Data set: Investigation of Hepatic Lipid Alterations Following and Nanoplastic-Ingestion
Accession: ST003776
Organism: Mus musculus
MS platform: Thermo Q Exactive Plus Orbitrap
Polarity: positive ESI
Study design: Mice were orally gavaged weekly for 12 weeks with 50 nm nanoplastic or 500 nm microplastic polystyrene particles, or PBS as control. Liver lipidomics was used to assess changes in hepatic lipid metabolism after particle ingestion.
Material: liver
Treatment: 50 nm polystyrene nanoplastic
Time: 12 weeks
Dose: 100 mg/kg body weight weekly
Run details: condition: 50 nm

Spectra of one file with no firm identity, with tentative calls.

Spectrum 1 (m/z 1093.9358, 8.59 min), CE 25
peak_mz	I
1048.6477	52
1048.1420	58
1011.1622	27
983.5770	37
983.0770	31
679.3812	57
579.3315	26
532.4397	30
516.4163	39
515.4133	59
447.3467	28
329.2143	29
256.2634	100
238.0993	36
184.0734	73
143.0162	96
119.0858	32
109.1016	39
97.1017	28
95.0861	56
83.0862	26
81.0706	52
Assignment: Small ions: 109.1016 C8H13+, 97.1017 C7H13+, 95.0861 C7H11+, 83.0862 C6H11+, 81.0706 C6H9+. No confident formula. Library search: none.

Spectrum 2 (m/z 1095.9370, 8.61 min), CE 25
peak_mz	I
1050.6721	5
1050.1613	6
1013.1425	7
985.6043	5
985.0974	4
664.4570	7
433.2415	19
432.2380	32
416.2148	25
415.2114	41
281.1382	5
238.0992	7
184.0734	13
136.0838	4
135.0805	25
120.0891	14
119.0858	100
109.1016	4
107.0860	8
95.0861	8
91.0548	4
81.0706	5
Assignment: Small ions: 107.0860 C8H11+, 95.0861 C7H11+, 81.0706 C6H9+. No confident formula. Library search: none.

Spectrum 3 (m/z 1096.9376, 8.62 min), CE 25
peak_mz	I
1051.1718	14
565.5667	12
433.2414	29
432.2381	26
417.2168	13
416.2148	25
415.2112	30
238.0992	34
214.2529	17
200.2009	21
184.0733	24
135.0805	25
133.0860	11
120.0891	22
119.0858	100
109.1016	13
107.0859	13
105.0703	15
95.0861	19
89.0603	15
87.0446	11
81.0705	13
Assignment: Small ions: 109.1016 C8H13+, 107.0859 C8H11+, 105.0703 C8H9+, 95.0861 C7H11+, 89.0603 C4H9O2+, 87.0446 C4H7O2+, 81.0705 C6H9+. Possible markers: 89.0603 (polyethylene glycol unit). No confident formula. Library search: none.

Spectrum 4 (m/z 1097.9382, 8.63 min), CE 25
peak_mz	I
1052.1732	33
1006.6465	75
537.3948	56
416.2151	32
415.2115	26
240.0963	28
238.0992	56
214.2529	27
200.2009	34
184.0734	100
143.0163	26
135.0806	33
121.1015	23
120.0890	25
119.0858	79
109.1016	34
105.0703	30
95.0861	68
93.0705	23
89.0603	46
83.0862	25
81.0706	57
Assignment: Small ions: 109.1016 C8H13+, 105.0703 C8H9+, 95.0861 C7H11+, 93.0705 C7H9+, 89.0603 C4H9O2+, 83.0862 C6H11+, 81.0706 C6H9+. Possible markers: 89.0603 (polyethylene glycol unit). No confident formula. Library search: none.

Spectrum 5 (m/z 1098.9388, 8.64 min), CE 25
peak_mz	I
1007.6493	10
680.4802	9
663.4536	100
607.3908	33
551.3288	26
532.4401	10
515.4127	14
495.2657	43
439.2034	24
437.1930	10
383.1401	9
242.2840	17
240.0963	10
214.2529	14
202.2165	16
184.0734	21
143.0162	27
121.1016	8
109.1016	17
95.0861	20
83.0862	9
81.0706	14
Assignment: Small ions: 109.1016 C8H13+, 95.0861 C7H11+, 83.0862 C6H11+, 81.0706 C6H9+. No confident formula. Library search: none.

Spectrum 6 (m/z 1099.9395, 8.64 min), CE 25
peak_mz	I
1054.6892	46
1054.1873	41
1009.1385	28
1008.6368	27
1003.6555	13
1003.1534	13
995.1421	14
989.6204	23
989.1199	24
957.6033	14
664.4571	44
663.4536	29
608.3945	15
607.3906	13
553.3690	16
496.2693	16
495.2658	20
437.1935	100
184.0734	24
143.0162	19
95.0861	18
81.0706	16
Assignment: Small ions: 95.0861 C7H11+, 81.0706 C6H9+. No confident formula. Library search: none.

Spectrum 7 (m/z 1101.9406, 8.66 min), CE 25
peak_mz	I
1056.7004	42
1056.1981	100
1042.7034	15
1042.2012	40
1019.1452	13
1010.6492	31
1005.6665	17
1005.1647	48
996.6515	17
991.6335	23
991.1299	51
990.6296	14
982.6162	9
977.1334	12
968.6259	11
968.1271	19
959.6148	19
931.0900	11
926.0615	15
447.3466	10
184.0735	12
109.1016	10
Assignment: Small ions: 109.1016 C8H13+. No confident formula. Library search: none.

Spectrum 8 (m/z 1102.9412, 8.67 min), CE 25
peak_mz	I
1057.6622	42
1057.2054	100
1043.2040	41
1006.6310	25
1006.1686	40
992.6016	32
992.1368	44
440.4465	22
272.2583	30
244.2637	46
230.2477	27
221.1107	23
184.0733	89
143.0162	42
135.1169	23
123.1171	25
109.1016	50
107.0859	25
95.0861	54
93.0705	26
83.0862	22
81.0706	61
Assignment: Small ions: 109.1016 C8H13+, 107.0859 C8H11+, 95.0861 C7H11+, 93.0705 C7H9+, 83.0862 C6H11+, 81.0706 C6H9+. No confident formula. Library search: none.

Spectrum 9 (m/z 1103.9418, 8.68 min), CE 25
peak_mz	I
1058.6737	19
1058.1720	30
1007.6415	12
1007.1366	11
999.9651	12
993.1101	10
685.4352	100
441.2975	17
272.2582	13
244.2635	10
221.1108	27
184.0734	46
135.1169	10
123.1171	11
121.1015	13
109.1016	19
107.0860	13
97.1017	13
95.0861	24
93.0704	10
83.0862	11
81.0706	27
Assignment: Small ions: 109.1016 C8H13+, 107.0860 C8H11+, 97.1017 C7H13+, 95.0861 C7H11+, 93.0704 C7H9+, 83.0862 C6H11+, 81.0706 C6H9+. No confident formula. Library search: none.

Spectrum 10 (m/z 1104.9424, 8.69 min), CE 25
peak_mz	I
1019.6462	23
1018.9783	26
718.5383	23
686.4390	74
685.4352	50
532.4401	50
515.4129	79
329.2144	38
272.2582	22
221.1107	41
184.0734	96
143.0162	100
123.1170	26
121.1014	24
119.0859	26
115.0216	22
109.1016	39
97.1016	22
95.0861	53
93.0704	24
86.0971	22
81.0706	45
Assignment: Small ions: 119.0859 C9H11+, 109.1016 C8H13+, 97.1016 C7H13+, 95.0861 C7H11+, 93.0704 C7H9+, 86.0971 C5H12N+, 81.0706 C6H9+. No confident formula. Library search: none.

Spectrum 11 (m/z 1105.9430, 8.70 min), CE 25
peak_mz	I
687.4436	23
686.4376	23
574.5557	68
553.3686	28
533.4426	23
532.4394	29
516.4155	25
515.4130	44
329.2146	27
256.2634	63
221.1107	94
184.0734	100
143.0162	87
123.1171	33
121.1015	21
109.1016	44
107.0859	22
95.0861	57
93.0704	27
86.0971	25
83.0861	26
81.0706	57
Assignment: Small ions: 109.1016 C8H13+, 107.0859 C8H11+, 95.0861 C7H11+, 93.0704 C7H9+, 86.0971 C5H12N+, 83.0861 C6H11+, 81.0706 C6H9+. No confident formula. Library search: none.

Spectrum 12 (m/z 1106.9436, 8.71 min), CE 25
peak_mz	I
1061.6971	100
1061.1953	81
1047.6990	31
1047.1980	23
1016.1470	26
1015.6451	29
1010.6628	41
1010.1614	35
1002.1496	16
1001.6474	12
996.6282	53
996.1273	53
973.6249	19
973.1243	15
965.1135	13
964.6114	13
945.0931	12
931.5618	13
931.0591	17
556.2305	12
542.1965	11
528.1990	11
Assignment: No confident formula. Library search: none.

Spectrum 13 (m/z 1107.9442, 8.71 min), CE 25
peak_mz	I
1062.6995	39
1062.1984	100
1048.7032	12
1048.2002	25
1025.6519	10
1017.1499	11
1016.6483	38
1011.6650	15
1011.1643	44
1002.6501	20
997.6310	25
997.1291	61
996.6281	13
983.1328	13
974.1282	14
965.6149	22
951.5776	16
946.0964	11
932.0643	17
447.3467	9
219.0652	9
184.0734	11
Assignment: No confident formula. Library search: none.

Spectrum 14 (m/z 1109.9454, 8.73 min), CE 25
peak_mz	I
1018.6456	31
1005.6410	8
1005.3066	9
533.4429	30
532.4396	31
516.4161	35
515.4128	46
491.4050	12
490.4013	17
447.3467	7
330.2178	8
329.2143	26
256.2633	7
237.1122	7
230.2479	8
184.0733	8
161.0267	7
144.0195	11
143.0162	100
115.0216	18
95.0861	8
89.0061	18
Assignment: Small ions: 95.0861 C7H11+. No confident formula. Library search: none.

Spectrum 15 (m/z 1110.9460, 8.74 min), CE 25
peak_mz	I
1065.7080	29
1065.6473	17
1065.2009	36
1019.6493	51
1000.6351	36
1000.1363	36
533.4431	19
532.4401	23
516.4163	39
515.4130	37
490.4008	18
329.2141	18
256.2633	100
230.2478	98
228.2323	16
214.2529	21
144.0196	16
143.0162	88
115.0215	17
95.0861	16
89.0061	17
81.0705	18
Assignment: Small ions: 95.0861 C7H11+, 81.0705 C6H9+. No confident formula. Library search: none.

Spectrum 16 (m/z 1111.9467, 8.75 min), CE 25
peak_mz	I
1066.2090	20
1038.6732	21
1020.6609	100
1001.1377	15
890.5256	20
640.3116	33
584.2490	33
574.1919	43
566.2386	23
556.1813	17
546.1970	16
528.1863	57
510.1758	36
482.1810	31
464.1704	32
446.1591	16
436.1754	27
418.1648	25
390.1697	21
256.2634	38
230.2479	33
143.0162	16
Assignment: No confident formula. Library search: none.

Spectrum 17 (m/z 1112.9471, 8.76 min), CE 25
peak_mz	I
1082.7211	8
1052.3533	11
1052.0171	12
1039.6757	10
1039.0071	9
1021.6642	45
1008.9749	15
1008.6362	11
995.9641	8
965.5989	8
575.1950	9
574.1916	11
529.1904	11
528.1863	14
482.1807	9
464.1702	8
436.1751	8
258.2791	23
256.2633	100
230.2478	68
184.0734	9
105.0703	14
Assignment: Small ions: 105.0703 C8H9+. No confident formula. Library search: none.

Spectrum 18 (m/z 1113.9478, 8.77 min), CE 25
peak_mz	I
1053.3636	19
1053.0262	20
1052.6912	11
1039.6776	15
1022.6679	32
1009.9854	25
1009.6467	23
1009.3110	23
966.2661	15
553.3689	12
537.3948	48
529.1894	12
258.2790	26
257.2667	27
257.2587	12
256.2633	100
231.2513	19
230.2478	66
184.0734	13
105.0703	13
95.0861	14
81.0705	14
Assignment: Small ions: 105.0703 C8H9+, 95.0861 C7H11+, 81.0705 C6H9+. No confident formula. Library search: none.

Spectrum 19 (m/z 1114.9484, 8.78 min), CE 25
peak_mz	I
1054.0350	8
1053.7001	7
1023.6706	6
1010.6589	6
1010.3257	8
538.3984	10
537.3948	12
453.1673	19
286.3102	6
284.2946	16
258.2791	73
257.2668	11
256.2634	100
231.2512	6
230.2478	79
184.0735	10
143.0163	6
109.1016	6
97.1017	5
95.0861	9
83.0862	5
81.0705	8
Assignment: Small ions: 109.1016 C8H13+, 95.0861 C7H11+, 81.0705 C6H9+. No confident formula. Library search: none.

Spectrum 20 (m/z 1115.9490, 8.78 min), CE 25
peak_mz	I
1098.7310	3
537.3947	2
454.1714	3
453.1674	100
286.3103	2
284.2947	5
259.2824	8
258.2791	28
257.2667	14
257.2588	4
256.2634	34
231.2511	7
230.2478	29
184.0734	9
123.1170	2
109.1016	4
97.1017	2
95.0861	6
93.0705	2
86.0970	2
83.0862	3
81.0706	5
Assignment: Small ions: 95.0861 C7H11+, 81.0706 C6H9+. No confident formula. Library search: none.

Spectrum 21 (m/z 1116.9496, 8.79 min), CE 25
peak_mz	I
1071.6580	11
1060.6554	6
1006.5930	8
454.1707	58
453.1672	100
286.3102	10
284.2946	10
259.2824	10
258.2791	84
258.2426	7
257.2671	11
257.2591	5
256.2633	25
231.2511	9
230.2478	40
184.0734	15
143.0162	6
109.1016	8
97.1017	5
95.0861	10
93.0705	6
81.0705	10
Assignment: Small ions: 109.1016 C8H13+, 97.1017 C7H13+, 95.0861 C7H11+, 93.0705 C7H9+, 81.0705 C6H9+. No confident formula. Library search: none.

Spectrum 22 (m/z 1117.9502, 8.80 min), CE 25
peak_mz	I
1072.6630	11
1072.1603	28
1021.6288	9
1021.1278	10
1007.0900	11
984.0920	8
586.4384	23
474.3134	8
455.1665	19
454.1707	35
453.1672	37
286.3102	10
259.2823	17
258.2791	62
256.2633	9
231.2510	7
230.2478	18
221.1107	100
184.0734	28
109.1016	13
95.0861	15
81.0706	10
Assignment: Small ions: 109.1016 C8H13+, 95.0861 C7H11+, 81.0706 C6H9+. No confident formula. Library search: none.
